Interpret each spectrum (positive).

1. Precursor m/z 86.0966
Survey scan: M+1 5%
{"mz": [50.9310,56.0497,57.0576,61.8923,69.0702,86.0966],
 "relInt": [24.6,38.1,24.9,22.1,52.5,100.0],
 "ann": ["","C3H6N+ (C2H6 lost)","","","C5H9+ (NH3 lost)","C5H12N+ (precursor)"]}
Interpretation: Ion C5H12N+, likely [M+H]+ of C5H11N; structure open. It comes off at 4.9 min. Collision energy 35.
Possible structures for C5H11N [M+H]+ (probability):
Cyclopentylamine, NC1CCCC1, p=18%
pentan-2-imine, CCCC(C)=N, p=9%
Piperidine, C1CCNCC1, p=5%
none of these, p=68%

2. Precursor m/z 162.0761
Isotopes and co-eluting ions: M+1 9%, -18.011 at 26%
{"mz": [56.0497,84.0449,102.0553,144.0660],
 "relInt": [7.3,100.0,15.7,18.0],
 "ann": ["C3H6N+","C4H6NO+ (C2H6O3 lost)","C4H8NO2+ (C2H4O2 lost)","C6H10NO3+ (H2O lost)"]}
Interpretation: [M+H]+ of C6H11NO4; a weak lead is methyl glutamate, COC(=O)C(N)CCC(=O)O or something close to it. Likely class: Carboxylic acids and derivatives. It comes off at 4.8 min. Collision energy 35.
Possible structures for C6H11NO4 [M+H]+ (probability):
methyl glutamate, COC(=O)C(N)CCC(=O)O, p=49%
none of these, p=51%

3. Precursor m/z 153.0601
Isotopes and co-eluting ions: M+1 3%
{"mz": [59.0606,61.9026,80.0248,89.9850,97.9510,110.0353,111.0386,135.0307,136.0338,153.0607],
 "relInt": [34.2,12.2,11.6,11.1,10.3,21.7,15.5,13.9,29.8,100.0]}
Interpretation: The ion is C5H6N5O+. What was isolated is the M+1 isotope of that ion. It comes off at 4.8 min. Collision energy 35.

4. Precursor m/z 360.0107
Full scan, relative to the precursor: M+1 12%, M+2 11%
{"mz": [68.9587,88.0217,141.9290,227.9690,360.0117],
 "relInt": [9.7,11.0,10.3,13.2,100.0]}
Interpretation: Reads as inorganic or metal-containing ion. It comes off at 4.8 min. Collision energy 35.

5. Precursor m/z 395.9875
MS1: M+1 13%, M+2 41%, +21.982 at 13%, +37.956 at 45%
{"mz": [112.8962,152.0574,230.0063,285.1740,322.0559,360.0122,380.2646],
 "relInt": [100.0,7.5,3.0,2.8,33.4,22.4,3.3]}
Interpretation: Reads as inorganic or metal-containing ion. A better scan would help confirm this. It comes off at 4.8 min. Collision energy 35.

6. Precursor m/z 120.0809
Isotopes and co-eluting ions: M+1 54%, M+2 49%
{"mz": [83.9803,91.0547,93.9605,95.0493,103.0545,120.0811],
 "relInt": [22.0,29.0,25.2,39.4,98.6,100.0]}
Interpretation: Losses from the precursor: NH3 to 103.0545. It comes off at 4.8 min. Collision energy 35.

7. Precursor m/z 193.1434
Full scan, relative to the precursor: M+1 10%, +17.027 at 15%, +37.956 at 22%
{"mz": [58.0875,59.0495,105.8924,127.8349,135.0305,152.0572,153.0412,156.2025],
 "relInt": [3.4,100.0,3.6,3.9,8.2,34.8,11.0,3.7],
 "ann": ["","C3H7O+","","","","","",""]}
Interpretation: Ion C9H21O4+, likely [M+H]+ of C9H20O4; structure open. Likely class: Organooxygen compounds. It comes off at 4.8 min. Collision energy 35.
Possible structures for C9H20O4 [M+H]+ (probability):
2-[2-(2-hydroxypropoxy)propoxy]propan-1-ol, CC(O)COC(C)COC(C)CO, p=9%
1-[2-(2-hydroxypropoxy)propoxy]propan-2-ol, CC(O)COCC(C)OCC(C)O, p=4%
none of these, p=87%

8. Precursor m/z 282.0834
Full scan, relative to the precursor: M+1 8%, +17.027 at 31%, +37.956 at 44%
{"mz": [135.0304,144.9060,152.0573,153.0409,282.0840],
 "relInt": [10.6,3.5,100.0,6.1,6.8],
 "ann": ["C5H3N4O+","","C5H6N5O+","C5H5N4O2+","C10H12N5O5+ (precursor)"]}
Interpretation: Ion C10H12N5O5+, likely [M+H]+ of C10H11N5O5; structure open. It comes off at 4.8 min. Collision energy 35.
Possible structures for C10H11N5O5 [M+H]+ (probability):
N=C1N=C2C(=NCN2C(C=O)OC(C=O)CO)C(=O)N1, p=10%
Nc1nc2c(ncn2C2OC(C=O)C(O)C2O)c(=O)[nH]1, p=8%
none of these, p=82%

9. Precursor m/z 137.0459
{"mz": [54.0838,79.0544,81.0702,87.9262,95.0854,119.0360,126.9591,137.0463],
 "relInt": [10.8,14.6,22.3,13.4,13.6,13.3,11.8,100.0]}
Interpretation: The ion is C5H5N4O+. A better scan would help confirm this. The spectrum may be mixed. It comes off at 4.8 min. Collision energy 35.

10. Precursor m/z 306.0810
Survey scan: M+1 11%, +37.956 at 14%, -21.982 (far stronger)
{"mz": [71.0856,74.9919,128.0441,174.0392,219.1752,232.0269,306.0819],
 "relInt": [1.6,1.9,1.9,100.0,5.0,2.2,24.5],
 "ann": ["","","","C5H5N5NaO+","","","C10H13N5NaO5+ (precursor)"]}
Interpretation: [M+Na]+ of C10H13N5O5; a weak lead is Guanosine, Nc1nc2c(ncn2C2OC(CO)C(O)C2O)c(=O)[nH]1 or something close to it. It comes off at 4.8 min. Collision energy 35.
Possible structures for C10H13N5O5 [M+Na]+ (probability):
Guanosine, Nc1nc2c(ncn2C2OC(CO)C(O)C2O)c(=O)[nH]1, p=24%
9-pentofuranosyl-9H-purin-6-amine 1-oxide, N=c1c2ncn(C3OC(CO)C(O)C3O)c2ncn1O, p=3%
none of these, p=73%

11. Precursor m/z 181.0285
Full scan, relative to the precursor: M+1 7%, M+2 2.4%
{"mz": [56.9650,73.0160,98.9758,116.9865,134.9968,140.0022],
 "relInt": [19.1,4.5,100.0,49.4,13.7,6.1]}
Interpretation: Reads as inorganic or metal-containing ion. It comes off at 4.8 min. Collision energy 35.

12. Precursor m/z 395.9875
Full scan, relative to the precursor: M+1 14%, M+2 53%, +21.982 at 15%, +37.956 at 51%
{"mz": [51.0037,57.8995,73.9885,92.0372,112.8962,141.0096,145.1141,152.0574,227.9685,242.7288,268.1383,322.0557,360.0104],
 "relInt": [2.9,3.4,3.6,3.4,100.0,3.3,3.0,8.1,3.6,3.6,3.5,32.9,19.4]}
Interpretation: Reads as inorganic or metal-containing ion. A better scan would help confirm this. It comes off at 4.9 min. Collision energy 35.

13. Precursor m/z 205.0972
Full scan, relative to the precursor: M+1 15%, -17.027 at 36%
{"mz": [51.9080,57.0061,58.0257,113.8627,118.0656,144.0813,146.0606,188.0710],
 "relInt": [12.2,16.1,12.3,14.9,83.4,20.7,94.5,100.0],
 "ann": ["","","","","C8H8N+ (C3H5NO2 lost)","C10H10N+ (CH3NO2 lost)","C9H8NO+ (C2H5NO lost)","C11H10NO2+ (NH3 lost)"]}
Interpretation: [M+H]+ of C11H12N2O2, probably Tryptophan, NC(Cc1c[nH]c2ccccc12)C(=O)O. Likely class: Indoles and derivatives. It comes off at 4.8 min. Collision energy 35.
Possible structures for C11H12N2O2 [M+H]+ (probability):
Tryptophan, NC(Cc1c[nH]c2ccccc12)C(=O)O, p=80%
none of these, p=20%

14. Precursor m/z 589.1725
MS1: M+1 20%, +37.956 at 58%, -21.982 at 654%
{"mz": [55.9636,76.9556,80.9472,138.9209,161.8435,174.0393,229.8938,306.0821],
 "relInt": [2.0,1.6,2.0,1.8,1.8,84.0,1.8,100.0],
 "ann": ["","","","","","C5H5N5NaO+","","C10H13N5NaO5+"]}
Interpretation: [2M+Na]+ of C10H13N5O5; a weak lead is Guanosine, Nc1nc2c(ncn2C2OC(CO)C(O)C2O)c(=O)[nH]1 or something close to it. This ion alone may not settle the call. It comes off at 4.8 min. Collision energy 35.

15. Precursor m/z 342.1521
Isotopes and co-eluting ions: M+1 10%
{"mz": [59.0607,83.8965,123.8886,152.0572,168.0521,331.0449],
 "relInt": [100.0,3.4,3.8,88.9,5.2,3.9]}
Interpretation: Unknown. It comes off at 4.8 min. Collision energy 35.

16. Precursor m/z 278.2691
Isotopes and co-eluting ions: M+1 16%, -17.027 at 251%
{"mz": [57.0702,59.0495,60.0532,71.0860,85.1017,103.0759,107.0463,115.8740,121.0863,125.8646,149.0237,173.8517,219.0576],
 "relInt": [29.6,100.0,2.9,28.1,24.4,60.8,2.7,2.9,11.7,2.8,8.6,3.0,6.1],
 "ann": ["C4H9+","C3H7O+","","C5H11+","C6H13+","C5H11O2+","","","C5H13O3+","","","",""]}
Interpretation: [M+NH4]+ of C15H32O3; a weak lead is 1-[2-(2-methoxyethoxy)ethoxy]decane, CCCCCCCCCCOCCOCCOC or something close to it. Likely class: Organooxygen compounds. It comes off at 4.9 min. Collision energy 35.
Possible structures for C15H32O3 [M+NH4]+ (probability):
1-[2-(2-methoxyethoxy)ethoxy]decane, CCCCCCCCCCOCCOCCOC, p=52%
2-(1-decoxypropan-2-yloxy)ethanol, CCCCCCCCCCOCC(C)OCCO, p=4%
none of these, p=44%

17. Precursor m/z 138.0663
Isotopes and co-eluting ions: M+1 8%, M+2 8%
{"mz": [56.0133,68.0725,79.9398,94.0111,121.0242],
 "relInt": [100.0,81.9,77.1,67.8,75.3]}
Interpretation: The ion is C6H8N3O+. Some main peaks are unassigned, so the spectrum may be mixed. It comes off at 4.8 min. Collision energy 35.

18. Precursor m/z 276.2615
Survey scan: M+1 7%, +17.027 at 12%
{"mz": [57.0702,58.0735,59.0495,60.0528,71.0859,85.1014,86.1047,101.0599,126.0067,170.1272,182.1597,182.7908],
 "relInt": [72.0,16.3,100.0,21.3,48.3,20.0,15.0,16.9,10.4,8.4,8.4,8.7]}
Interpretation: Ion C16H35O3+, likely [M+H]+ of C16H34O3; structure open. What was isolated is the M+1 isotope of that ion. It comes off at 4.8 min. Collision energy 35.

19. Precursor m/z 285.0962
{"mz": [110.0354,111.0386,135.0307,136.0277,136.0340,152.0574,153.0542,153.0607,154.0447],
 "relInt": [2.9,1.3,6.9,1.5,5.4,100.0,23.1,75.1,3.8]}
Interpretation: Not annotated. The spectrum may be mixed. It comes off at 4.8 min. Collision energy 35.

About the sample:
Organism or sample type: Vibrio cholerae
Acquired on: Thermo Fusion Orbitrap
Strain: N16961 background
Method: hilic pos
Material: bacterial cells
This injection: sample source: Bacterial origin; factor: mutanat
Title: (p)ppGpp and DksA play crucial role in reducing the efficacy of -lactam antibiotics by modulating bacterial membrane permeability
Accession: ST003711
